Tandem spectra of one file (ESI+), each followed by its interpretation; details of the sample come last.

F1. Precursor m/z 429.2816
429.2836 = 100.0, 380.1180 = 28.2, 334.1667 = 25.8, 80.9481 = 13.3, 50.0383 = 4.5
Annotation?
The ion is C21H42NaO7+. This ion alone may not settle the call. Elutes at 3.7 min.

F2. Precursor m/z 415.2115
397.2266 = 11.8, 396.2198 = 22.4, 353.0779 = 5.3, 133.0860 = 9.8, 120.0891 = 4.5, 119.0858 = 100.0 (C9H11+), 89.0597 = 10.4, 87.0442 = 5.1 (C4H7O2+), 80.9481 = 20.8, 73.0288 = 5.4 (C3H5O2+), 50.9746 = 3.3
What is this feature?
Tentative composition C24H31O6+. Elutes at 3.7 min.
Structure candidates, most likely first: Dimethyldibenzylidene sorbitol, Cc1ccc(C2OC3COC(c4ccc(C)c(C)c4)OC3C(C(O)CO)O2)cc1C as [M+H]+, p=0.08; CCc1ccc(C2OC3COC(c4ccc(CC)cc4)OC3C(C(O)CO)O2)cc1 as [M+H]+, p=0.04; Schizandrin, COc1cc2c(c(OC)c1OC)-c1c(cc(OC)c(OC)c1OC)CC(C)(O)C(C)C2 as [M+H-H2O]+, p=0.03; not listed, p=0.85

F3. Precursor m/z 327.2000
240.9110 = 6.5, 193.0030 = 18.5, 177.1127 = 9.1 (C8H17O4+ (piece *CCOCCOCCOCCO)), 174.9916 = 9.5, 165.0078 = 5.6, 133.0862 = 51.2 (C6H13O3+ (piece *CCOCCOCCO)), 98.9846 = 26.7, 89.0598 = 100.0 (C4H9O2+ (piece *CCOCCO)), 87.0446 = 7.5 (C4H7O2+), 82.9450 = 5.2, 80.9484 = 29.5, 73.0287 = 7.1 (C3H5O2+), 61.0578 = 3.9
What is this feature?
[M+H]+ of C14H30O8, probably heptaethylene glycol, OCCOCCOCCOCCOCCOCCOCCO. A better scan would help confirm this. Elutes at 3.8 min.
Structure candidates for C14H30O8 [M+H]+, most likely first: heptaethylene glycol, OCCOCCOCCOCCOCCOCCOCCO, p=0.82; not listed, p=0.18

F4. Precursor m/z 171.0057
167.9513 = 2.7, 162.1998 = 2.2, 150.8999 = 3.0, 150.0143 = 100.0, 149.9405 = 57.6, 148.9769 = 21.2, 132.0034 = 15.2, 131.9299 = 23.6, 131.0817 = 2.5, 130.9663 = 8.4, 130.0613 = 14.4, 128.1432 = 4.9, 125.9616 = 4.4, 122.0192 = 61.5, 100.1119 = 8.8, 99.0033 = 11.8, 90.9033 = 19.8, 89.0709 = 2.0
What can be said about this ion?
Tentative composition C8H4NaO3+. This ion alone may not settle the call. Some main peaks are unassigned, so the spectrum may be mixed. Elutes at 3.8 min.

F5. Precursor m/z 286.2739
286.2744 = 31.7 (precursor), 269.2673 = 7.0, 268.2633 = 100.0 (C17H34NO+ (loss of H2O)), 240.9102 = 19.8, 222.9003 = 8.9, 165.0075 = 3.2, 100.0758 = 14.5 (C5H10NO+), 86.0604 = 6.9 (C4H8NO+), 84.9601 = 3.6, 57.0706 = 2.1
Best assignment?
The ion is C17H36NO2+. A better scan would help confirm this. Elutes at 3.8 min.

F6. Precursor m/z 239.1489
239.1493 = 3.6 (precursor), 195.1226 = 6.1 (C8H19O5+ (loss of C2H4O)), 133.0862 = 39.5 (C6H13O3+ (piece *CCOCCOCCO)), 127.0723 = 3.8, 120.9741 = 3.3, 89.0598 = 100.0 (C4H9O2+ (piece *CCOCCO)), 88.1064 = 3.5, 73.0285 = 12.2 (C3H5O2+), 57.0705 = 2.8
Annotation?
[M+H]+ of C10H22O6, probably pentaethylene glycol, OCCOCCOCCOCCOCCO. Likely class: Organooxygen compounds. Elutes at 3.8 min.
Structure candidates for C10H22O6 [M+H]+, most likely first: pentaethylene glycol, OCCOCCOCCOCCOCCO, p=0.89; not listed, p=0.11

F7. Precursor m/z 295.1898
295.1909 = 30.8 (precursor), 271.2624 = 4.6, 239.1279 = 28.0 (C13H19O4+ (loss of C4H8)), 230.8810 = 4.4, 221.1177 = 100.0 (C13H17O3+ (loss of C4H10O)), 203.1067 = 4.6, 193.1227 = 24.3 (C12H17O2+), 175.1118 = 38.8 (C12H15O+), 165.0552 = 6.3 (C9H9O3+), 161.0959 = 5.9 (C11H13O+), 139.1120 = 18.9 (C9H15O+), 137.0969 = 7.3 (C9H13O+), 133.1014 = 5.1 (C10H13+), 133.0652 = 9.0 (C9H9O+), 121.1010 = 4.4 (C9H13+), 101.0235 = 34.1 (C4H5O3+), 85.0285 = 82.2 (C4H5O2+), 83.0856 = 7.1 (C6H11+), 82.9451 = 5.2, 80.9479 = 8.1, 73.0289 = 5.1 (C3H5O2+), 57.0704 = 30.9 (C4H9+)
Annotation?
Likely formula C17H26O4 ([M+H]+, ion C17H27O4+). Elutes at 3.8 min.

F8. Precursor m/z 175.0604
151.9792 = 8.9, 151.9381 = 65.2, 147.0654 = 24.8 (C6H11O4+ (loss of CO)), 134.8875 = 5.9, 134.0126 = 12.8, 133.9273 = 13.4, 129.0545 = 10.1 (C6H9O3+ (loss of CH2O2)), 118.0868 = 6.4, 111.0439 = 6.7 (C6H7O2+ (loss of CH2O2 + H2O)), 103.0396 = 7.1 (C4H7O3+ (loss of C3H4O2)), 99.0441 = 6.7 (C5H7O2+ (loss of C2H4O3)), 92.9496 = 10.7, 92.9006 = 7.3, 87.0442 = 100.0 (C4H7O2+ (loss of C3H4O3)), 85.0287 = 22.4 (C4H5O2+ (loss of C3H6O3)), 84.9601 = 6.6, 83.0494 = 41.0 (C5H7O+ (loss of C2H4O4)), 81.0336 = 8.2 (C5H5O+ (loss of C2H6O4)), 74.9313 = 28.1, 69.0338 = 66.0 (C4H5O+), 61.0288 = 8.2 (C2H5O2+), 57.0340 = 7.9 (C3H5O+)
Best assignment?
Likely formula C7H10O5 ([M+H]+, ion C7H11O5+). Elutes at 3.8 min.
Structure candidates, most likely first: O=COC1COC2C(O)COC12 as [M+H]+, p=0.41; [2-(3,4-dihydroxyoxolan-2-yl)-2-hydroxyethyl] formate, O=COCC(O)C1OCC(O)C1O as [M+H-H2O]+, p=0.06; 3,5,10,11-tetraoxatricyclo[6.2.1.02,6]undecan-7-ol, OC1C2COC(O2)C2OCOC12 as [M+H]+, p=0.06; not listed, p=0.47

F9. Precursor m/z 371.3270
337.0117 = 3.3, 327.2007 = 4.0, 269.2656 = 4.5, 268.2631 = 100.0 (C17H34NO+), 133.0861 = 21.9, 124.0867 = 4.1, 89.0599 = 31.6, 82.9449 = 4.3, 80.9479 = 6.6, 73.8966 = 2.9, 73.0287 = 12.7 (C3H5O2+), 57.9229 = 3.0
Best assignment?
Tentative composition C21H43N2O3+. A better scan would help confirm this. Elutes at 3.8 min.

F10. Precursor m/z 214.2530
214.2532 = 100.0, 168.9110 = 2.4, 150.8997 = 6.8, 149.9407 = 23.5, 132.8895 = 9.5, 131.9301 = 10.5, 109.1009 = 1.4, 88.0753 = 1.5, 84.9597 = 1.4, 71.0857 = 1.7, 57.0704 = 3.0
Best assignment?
Tentative composition C14H32N+. Elutes at 3.9 min.

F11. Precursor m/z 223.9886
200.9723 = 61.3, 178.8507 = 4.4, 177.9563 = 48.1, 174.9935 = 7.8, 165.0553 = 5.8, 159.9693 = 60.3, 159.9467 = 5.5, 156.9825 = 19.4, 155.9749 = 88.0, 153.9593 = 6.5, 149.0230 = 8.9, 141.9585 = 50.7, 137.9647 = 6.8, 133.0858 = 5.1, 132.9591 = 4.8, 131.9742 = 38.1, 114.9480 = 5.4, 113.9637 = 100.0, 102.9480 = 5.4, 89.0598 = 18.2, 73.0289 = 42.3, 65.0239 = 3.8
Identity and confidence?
Reads as inorganic or metal-containing ion. Elutes at 3.9 min.

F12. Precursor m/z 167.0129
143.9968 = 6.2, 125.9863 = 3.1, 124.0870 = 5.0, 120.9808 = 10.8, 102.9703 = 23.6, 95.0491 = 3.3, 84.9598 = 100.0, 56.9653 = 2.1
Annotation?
Reads as inorganic or metal-containing ion. Elutes at 3.9 min.

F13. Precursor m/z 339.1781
339.1790 = 100.0 (precursor), 227.0529 = 67.5 (C8H12NaO6+), 108.9876 = 6.4, 82.9450 = 13.4, 80.9482 = 15.5, 68.0074 = 5.8, 52.0219 = 5.2
Best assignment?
Tentative composition C16H28NaO6+. Elutes at 3.9 min.

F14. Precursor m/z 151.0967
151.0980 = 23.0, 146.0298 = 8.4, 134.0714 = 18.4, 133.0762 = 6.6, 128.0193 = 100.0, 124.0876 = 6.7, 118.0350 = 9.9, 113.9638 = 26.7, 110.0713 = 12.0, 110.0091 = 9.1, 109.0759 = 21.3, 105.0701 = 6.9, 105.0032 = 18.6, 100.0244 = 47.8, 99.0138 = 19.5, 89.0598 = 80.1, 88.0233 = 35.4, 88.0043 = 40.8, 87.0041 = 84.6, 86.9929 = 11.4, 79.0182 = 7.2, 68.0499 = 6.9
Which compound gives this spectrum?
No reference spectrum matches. Formula: undetermined. Neutral losses: NH3 to 134.0714. Fragments with one fitting formula: 109.0759 C6H9N2+, 89.0598 C4H9O2+, 68.0499 C4H6N+. Commonly read as 89.0598 (polyethylene glycol unit), though other structures fit. Elutes at 3.9 min.

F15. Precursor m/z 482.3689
233.1741 = 2.0, 175.1326 = 2.8, 157.1225 = 49.9 (C9H17O2+), 117.0910 = 10.7 (C6H13O2+), 115.0754 = 15.3 (C6H11O2+), 101.0963 = 2.5, 99.0806 = 23.1 (C6H11O+), 81.0700 = 2.5, 80.9481 = 5.8, 59.0496 = 29.0 (C3H7O+), 57.0340 = 100.0 (C3H5O+)
Best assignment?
Likely formula C24H48O8 ([M+NH4]+, ion C24H52NO8+). Elutes at 4.0 min.
Structure candidates for C24H48O8 [M+NH4]+, most likely first: C=CCOCC(C)OCC(C)OCC(C)OCC(C)OCC(C)OCC(C)OCC(C)O (in silico), p=0.22; not listed, p=0.78

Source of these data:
Source given for the study: environmental samples
Instrument: Q Exactive
Study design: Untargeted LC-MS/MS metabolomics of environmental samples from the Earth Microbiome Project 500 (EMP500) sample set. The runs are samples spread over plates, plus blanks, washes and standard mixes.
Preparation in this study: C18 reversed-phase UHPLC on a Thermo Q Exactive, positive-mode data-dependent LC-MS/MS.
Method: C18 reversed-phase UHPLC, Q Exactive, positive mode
Project: EMP 500 Metabolomics
Accession: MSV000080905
